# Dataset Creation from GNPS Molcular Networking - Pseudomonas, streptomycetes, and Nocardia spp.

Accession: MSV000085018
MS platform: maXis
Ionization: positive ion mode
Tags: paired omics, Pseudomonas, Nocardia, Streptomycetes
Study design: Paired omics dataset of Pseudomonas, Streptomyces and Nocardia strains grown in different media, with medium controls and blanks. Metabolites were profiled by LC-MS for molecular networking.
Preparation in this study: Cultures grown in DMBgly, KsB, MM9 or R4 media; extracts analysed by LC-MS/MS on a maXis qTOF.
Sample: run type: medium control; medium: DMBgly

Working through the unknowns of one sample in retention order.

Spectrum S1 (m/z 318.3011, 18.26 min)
270.280|100%[C17H36NO+ (loss of CH4O2)] 318.301|73%[C18H40NO3+ (precursor)] 316.323|23% 271.283|20% 106.087|9%[C4H12NO2+] 88.076|9%[C4H10NO+] 300.291|8%[C18H38NO2+ (loss of H2O)] 74.060|7%[C3H8NO+] 122.081|6%[C4H12NO3+] 131.002|6% 135.031|6% 71.086|6%[C5H11+] 229.017|5% 118.086|4%[C5H12NO2+] 85.101|3%
Interpretation: Ion formula probably C18H40NO3+.

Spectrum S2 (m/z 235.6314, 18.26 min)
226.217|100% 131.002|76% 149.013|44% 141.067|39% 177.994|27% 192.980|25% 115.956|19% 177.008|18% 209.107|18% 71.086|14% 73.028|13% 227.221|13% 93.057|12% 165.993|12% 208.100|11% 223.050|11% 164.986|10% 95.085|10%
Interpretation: No confident match or formula.

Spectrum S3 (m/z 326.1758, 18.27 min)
294.150|100%[C19H20NO2+ (loss of CH4O)] 254.249|60% 326.176|56%[C20H24NO3+ (precursor)] 212.238|25% 295.154|22% 266.155|14%[C18H20NO+ (loss of C2H4O2)] 196.077|13%[C13H10NO+] 255.252|10% 183.069|10%[C12H9NO+•] 180.081|9%[C13H10N+] 279.188|8% 226.218|7% 240.269|6% 170.060|6%[C11H8NO+] 238.159|6%[C17H20N+ (loss of C3H4O3)] 298.180|6%[C19H24NO2+ (loss of CO)] 86.097|6%[C5H12N+] 250.160|5%[C18H20N+ (loss of C2H4O3)]
Interpretation: Ion C20H24NO3+, likely [M+H]+ of C20H23NO3; structure open.

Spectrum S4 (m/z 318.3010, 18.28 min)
270.280|100%[C17H36NO+ (loss of CH4O2)] 318.301|71%[C18H40NO3+ (precursor)] 316.322|47% 271.284|23% 106.086|19%[C4H12NO2+] 88.076|15%[C4H10NO+] 122.082|9%[C4H12NO3+] 74.060|8%[C3H8NO+] 135.031|7% 71.086|7%[C5H11+] 300.291|7%[C18H38NO2+ (loss of H2O)] 229.018|5% 85.102|5%[C6H13+] 118.087|4%[C5H12NO2+] 131.002|4%
Interpretation: Ion formula probably C18H40NO3+.

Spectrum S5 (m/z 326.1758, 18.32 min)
294.150|100%[C19H20NO2+ (loss of CH4O)] 326.176|49%[C20H24NO3+ (precursor)] 254.249|38% 295.153|21% 212.238|14% 266.155|12%[C18H20NO+ (loss of C2H4O2)] 196.076|11%[C13H10NO+] 183.068|11%[C12H9NO+•] 180.081|9%[C13H10N+] 255.252|8% 298.181|7%[C19H24NO2+ (loss of CO)] 170.061|6%[C11H8NO+] 184.076|6%[C12H10NO+] 250.160|5%[C18H20N+ (loss of C2H4O3)] 248.144|5%[C18H18N+ (loss of C2H6O3)] 226.218|5% 238.159|4%[C17H20N+ (loss of C3H4O3)] 224.238|4%
Interpretation: Ion C20H24NO3+, likely [M+H]+ of C20H23NO3; structure open.

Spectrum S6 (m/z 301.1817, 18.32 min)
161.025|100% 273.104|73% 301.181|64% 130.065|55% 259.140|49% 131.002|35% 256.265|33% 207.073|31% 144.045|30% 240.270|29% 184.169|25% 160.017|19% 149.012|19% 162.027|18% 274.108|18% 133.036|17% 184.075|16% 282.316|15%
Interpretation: Not annotated.

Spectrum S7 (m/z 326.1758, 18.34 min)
294.150|100%[C19H20NO2+ (loss of CH4O)] 326.176|48%[C20H24NO3+ (precursor)] 254.249|29% 295.153|21% 196.076|12%[C13H10NO+] 266.155|12%[C18H20NO+ (loss of C2H4O2)] 212.238|11% 183.068|10% 180.081|9%[C13H10N+] 298.180|7%[C19H24NO2+ (loss of CO)] 170.060|7%[C11H8NO+] 250.159|6%[C18H20N+ (loss of C2H4O3)] 226.218|4% 238.159|4%[C17H20N+ (loss of C3H4O3)] 184.075|4%[C12H10NO+] 255.251|4% 224.238|4% 130.065|3%
Interpretation: Ion C20H24NO3+, likely [M+H]+ of C20H23NO3; structure open.

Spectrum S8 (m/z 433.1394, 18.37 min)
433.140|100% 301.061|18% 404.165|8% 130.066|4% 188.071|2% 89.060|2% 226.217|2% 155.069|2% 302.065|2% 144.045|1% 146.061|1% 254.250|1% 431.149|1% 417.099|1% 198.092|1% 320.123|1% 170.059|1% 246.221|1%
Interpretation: Small ions: 130.066 C9H8N+, 89.060 C4H9O2+. Possible markers: 130.066 (indole methylene).

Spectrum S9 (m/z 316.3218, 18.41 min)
316.322|100%[C19H42NO2+ (precursor)] 106.087|32%[C4H12NO2+] 88.076|12%[C4H10NO+] 270.280|8%[C17H36NO+ (loss of C2H6O)] 71.086|7%[C5H11+] 85.101|5%[C6H13+] 70.065|4%[C4H8N+] 297.103|3% 298.312|3%[C19H40NO+ (loss of H2O)] 198.186|2% 226.218|2% 74.060|2%[C3H8NO+] 256.266|2% 120.044|2% 144.046|1% 131.002|1% 107.089|1% 223.049|1%
Interpretation: Ion C19H42NO2+, likely [M+H]+ of C19H41NO2; structure open.
Structure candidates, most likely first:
  2-[2-hydroxyethyl(pentadecyl)amino]ethanol, CCCCCCCCCCCCCCCN(CCO)CCO as [M+H]+, p=31%
  FA 19:0, CCCCCCCCCCCCCCCCCCC(=O)O as [M+NH4]+, p=15%
  Methyl stearate, CCCCCCCCCCCCCCCCCC(=O)OC as [M+NH4]+, p=10%
  not listed, p=44%

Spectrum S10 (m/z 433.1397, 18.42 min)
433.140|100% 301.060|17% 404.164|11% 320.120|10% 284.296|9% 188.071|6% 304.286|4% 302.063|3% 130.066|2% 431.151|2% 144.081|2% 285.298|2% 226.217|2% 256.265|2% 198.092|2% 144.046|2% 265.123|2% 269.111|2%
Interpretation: Small ions: 144.081 C10H10N+, 130.066 C9H8N+.

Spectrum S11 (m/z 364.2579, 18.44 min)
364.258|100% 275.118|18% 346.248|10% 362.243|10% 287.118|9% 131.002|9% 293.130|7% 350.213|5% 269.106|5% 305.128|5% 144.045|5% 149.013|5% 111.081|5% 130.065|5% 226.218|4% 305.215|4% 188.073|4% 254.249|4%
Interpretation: Neutral losses: H2O to 346.248. Small ions: 130.065 C9H8N+, 111.081 C7H11O+. Possible markers: 130.065 (indole methylene).

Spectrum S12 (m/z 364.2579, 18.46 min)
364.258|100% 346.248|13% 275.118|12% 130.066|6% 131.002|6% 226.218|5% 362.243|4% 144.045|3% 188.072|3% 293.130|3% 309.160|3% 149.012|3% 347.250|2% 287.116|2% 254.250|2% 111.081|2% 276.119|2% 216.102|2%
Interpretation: Neutral losses: H2O to 346.248. Small ions: 130.066 C9H8N+, 111.081 C7H11O+. Possible markers: 130.066 (indole methylene).

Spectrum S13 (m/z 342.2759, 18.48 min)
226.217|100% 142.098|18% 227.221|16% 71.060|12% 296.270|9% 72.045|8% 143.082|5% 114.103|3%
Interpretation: Formula candidates: C18H36N3O3+ (76% of fragment height). If right, neutral C18H35N3O3, [M+H]+. If C18H36N3O3+: fragments: 296.270 C17H34N3O+, 226.217 C14H28NO+, 143.082 C6H11N2O2+, 142.098 C6H12N3O+, 72.045 C3H6NO+, 71.060 C3H7N2+.

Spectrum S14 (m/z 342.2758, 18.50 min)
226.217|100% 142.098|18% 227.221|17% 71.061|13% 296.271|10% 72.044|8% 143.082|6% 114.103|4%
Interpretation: Formula candidates: C18H36N3O3+ (74% of fragment height). If right, neutral C18H35N3O3, [M+H]+. If C18H36N3O3+: fragment formulas: 296.271 C17H34N3O+, 226.217 C14H28NO+, 143.082 C6H11N2O2+, 142.098 C6H12N3O+, 114.103 C5H12N3+, 72.044 C3H6NO+, 71.061 C3H7N2+.

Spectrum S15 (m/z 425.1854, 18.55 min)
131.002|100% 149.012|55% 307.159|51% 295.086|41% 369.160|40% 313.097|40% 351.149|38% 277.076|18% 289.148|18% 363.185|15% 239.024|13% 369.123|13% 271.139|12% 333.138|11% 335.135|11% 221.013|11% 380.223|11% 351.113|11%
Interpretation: Neutral losses: C4H8 to 369.123. Formula candidates: C19H29N4O5S+ (97% of fragment height).

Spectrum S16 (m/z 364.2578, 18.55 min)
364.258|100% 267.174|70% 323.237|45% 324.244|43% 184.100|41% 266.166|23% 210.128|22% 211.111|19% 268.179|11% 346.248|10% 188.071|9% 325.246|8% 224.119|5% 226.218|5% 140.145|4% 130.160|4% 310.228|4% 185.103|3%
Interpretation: Neutral losses: H2O to 346.248. Small ions: 130.160 C8H20N+.

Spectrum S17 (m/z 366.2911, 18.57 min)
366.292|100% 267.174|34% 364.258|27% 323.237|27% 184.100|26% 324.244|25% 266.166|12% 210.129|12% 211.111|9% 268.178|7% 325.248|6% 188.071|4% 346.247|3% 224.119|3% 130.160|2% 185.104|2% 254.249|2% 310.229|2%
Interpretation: Neutral losses: C3H6 to 324.244. Small ions: 130.160 C8H20N+.

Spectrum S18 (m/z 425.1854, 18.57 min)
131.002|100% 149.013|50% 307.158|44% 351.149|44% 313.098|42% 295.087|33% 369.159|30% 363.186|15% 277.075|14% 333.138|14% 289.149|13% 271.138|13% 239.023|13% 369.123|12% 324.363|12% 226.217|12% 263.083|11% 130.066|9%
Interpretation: Neutral losses: C4H8 to 369.123. Small ions: 130.066 C9H8N+. Formula candidates: C19H29N4O5S+ (96% of fragment height).

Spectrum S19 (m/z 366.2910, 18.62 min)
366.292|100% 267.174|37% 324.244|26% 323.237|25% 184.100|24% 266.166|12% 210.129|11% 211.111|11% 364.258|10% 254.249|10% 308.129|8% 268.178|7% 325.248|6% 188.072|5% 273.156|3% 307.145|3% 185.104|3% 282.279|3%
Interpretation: Neutral losses: C3H6 to 324.244. Formula candidates: C24H36N3+ (61% of fragment height).

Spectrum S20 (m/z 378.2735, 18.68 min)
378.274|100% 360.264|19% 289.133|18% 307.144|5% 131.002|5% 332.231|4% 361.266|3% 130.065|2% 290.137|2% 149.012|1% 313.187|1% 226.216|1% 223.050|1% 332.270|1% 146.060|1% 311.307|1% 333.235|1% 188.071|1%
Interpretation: Neutral losses: H2O to 360.264, C2H6O to 332.231.

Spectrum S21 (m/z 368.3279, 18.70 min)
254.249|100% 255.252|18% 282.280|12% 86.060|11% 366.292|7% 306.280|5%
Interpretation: Small ions: 86.060 C4H8NO+. Formula candidates: C21H42N3O2+ (62% of fragment height).

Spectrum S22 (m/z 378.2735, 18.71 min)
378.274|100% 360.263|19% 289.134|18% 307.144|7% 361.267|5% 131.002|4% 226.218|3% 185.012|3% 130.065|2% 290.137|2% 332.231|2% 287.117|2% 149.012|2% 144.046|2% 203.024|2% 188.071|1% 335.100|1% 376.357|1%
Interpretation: Neutral losses: C2H6O to 332.231. Small ions: 130.065 C9H8N+.

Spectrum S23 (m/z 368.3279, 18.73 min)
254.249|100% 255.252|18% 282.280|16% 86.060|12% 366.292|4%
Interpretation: Small ions: 86.060 C4H8NO+. Formula candidates: C21H42N3O2+ (67% of fragment height).

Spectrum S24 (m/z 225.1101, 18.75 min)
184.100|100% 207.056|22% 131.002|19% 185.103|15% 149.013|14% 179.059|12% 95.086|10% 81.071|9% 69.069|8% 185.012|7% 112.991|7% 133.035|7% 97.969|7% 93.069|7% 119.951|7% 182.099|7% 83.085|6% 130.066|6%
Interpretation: Small ions: 130.066 C9H8N+, 95.086 C7H11+, 93.069 C7H9+, 83.085 C6H11+, 81.071 C6H9+, 69.069 C5H9+.

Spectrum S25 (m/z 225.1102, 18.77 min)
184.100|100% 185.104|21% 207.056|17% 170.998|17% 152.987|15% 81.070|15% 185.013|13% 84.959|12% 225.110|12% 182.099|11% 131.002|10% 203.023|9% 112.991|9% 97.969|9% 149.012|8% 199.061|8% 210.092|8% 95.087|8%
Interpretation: Small ions: 81.070 C6H9+.
